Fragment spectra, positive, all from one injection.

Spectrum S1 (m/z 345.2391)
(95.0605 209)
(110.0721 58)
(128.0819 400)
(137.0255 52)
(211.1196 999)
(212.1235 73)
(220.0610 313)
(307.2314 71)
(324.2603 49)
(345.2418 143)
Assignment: Low-mass fragments fit 128.0819 C5H10N3O+, 95.0605 C5H7N2+. Observed at 1689 s.

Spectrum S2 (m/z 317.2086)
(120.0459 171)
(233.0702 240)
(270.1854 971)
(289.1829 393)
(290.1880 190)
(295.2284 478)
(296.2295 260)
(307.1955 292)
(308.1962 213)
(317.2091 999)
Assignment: No confident match or formula. Observed at 1555 s.

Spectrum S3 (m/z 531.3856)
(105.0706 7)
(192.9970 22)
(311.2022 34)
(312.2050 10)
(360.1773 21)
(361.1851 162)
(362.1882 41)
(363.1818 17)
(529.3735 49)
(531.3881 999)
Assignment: Formula candidates: C33H55O3S+ (56% of fragment height). Observed at 1589 s.

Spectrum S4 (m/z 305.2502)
(57.0698 43) <C4H9+>
(71.0855 239) <C5H11+>
(77.0057 589) <C2H5OS+>
(79.0015 28)
(85.1012 160) <C6H13+>
(95.0162 41) <C2H7O2S+>
(217.1629 45) <C12H25OS+ loss of C5H12O>
(263.2046 999) <C14H31O2S+ loss of C3H6>
(264.2083 181)
(265.2004 50)
Assignment: Ion C17H37O2S+, likely [M+H]+ of C17H36O2S; structure open. (p = 0.73). Observed at 1689 s.
Candidates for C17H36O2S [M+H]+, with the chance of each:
- CCCCCCCCCCCCS(=O)CCOC(C)C (in silico), p=16%
- none of these, p=84%

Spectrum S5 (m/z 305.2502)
(57.0699 45) <C4H9+>
(71.0856 234) <C5H11+>
(77.0057 602) <C2H5OS+>
(79.0013 21)
(85.1014 177) <C6H13+>
(95.0163 48) <C2H7O2S+>
(217.1628 48) <C12H25OS+ loss of C5H12O>
(263.2047 999) <C14H31O2S+ loss of C3H6>
(264.2078 186)
(265.2006 42)
Assignment: Ion C17H37O2S+, likely [M+H]+ of C17H36O2S; structure open. (p = 0.73). Observed at 1690 s.
Candidates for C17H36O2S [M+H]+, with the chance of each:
- CCCCCCCCCCCCS(=O)CCOC(C)C (in silico), p=16%
- none of these, p=84%

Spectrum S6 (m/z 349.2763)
(71.0855 61) <C5H11+>
(77.0056 324) <C2H5OS+>
(85.1012 43) <C6H13+>
(217.1626 243) <C12H25OS+ loss of C7H16O2>
(245.1938 64) <C14H29OS+ loss of C5H12O2>
(263.2047 42) <C14H31O2S+ loss of C5H10O>
(289.2199 58) <C16H33O2S+ loss of C3H8O>
(307.2308 999) <C16H35O3S+ loss of C3H6>
(308.2342 205)
(309.2303 52)
Assignment: Ion formula probably C19H41O3S+. (p = 0.53). Observed at 1654 s.

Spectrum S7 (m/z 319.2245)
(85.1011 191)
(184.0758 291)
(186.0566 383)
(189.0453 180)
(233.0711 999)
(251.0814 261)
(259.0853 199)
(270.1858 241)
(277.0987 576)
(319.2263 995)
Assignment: Low-mass fragments fit 85.1011 C6H13+. Observed at 1577 s.

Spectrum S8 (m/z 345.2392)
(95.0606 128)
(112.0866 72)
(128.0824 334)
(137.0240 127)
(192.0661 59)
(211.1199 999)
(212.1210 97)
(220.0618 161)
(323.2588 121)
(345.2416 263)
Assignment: Low-mass fragments fit 128.0824 C5H10N3O+, 112.0866 C5H10N3+, 95.0606 C5H7N2+. Observed at 1692 s.

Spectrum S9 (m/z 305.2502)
(57.0699 47) <C4H9+>
(71.0856 213) <C5H11+>
(77.0057 567) <C2H5OS+>
(79.0014 25)
(85.1014 151) <C6H13+>
(95.0163 41) <C2H7O2S+>
(217.1626 38)
(263.2047 999) <C14H31O2S+ loss of C3H6>
(264.2084 189)
(265.2013 50)
Assignment: Ion C17H37O2S+, likely [M+H]+ of C17H36O2S; structure open. (p = 0.73). Observed at 1686 s.
Candidates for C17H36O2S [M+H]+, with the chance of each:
- CCCCCCCCCCCCS(=O)CCOC(C)C (in silico), p=16%
- none of these, p=84%

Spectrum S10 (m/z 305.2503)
(57.0697 39)
(71.0855 218) <C5H11+>
(77.0057 540) <C2H5OS+>
(79.0013 22)
(85.1013 144) <C6H13+>
(95.0163 42) <C2H7O2S+>
(217.1627 42) <C12H25OS+ loss of C5H12O>
(263.2047 999) <C14H31O2S+ loss of C3H6>
(264.2080 182)
(265.2020 46)
Assignment: Ion C17H37O2S+, likely [M+H]+ of C17H36O2S; structure open. (p = 0.73). Observed at 1687 s.
Candidates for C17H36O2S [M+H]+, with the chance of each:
- CCCCCCCCCCCCS(=O)CCOC(C)C (in silico), p=16%
- none of these, p=84%

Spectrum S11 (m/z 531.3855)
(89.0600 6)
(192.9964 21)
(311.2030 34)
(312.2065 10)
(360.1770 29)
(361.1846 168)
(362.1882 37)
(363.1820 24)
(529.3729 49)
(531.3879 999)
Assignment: Formula candidates: C33H55O3S+ (59% of fragment height). Observed at 1587 s.

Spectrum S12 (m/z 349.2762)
(71.0856 57) <C5H11+>
(77.0057 335) <C2H5OS+>
(85.1014 45) <C6H13+>
(217.1628 236) <C12H25OS+ loss of C7H16O2>
(245.1938 65) <C14H29OS+ loss of C5H12O2>
(263.2046 50) <C14H31O2S+ loss of C5H10O>
(289.2198 58) <C16H33O2S+ loss of C3H8O>
(307.2309 999) <C16H35O3S+ loss of C3H6>
(308.2344 199)
(309.2287 49)
Assignment: Ion formula probably C19H41O3S+. (p = 0.53). Observed at 1655 s.

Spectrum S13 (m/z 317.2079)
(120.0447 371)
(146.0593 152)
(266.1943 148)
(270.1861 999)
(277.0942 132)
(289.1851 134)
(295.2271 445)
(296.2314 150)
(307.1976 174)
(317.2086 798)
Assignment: Unassigned. Observed at 1553 s.

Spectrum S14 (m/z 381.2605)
(67.0546 28) <C5H7+>
(88.0759 77)
(211.1315 662) <C10H20NaO3+ loss of C10H18O2>
(212.1346 70)
(227.0946 42)
(234.0055 56)
(245.1041 37)
(261.9992 28)
(279.2309 28) <C16H32NaO2+ loss of C4H6O3>
(381.2618 999) <C20H38NaO5+ precursor>
Assignment: Ion formula probably C20H38NaO5+. A better scan would help confirm this. (p = 0.69). Observed at 1608 s.

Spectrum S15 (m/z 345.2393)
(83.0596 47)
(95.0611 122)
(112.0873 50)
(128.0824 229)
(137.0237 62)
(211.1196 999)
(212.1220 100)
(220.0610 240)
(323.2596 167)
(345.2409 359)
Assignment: Low-mass fragments fit 128.0824 C5H10N3O+, 95.0611 C5H7N2+. Observed at 1690 s.

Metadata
Organism: Pseudomonas putida
Mass spectrometer: maXis
Preparation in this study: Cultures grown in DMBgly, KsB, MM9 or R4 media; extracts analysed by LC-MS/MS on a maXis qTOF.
Medium: DMBgly
Strain: BW11M1
Study: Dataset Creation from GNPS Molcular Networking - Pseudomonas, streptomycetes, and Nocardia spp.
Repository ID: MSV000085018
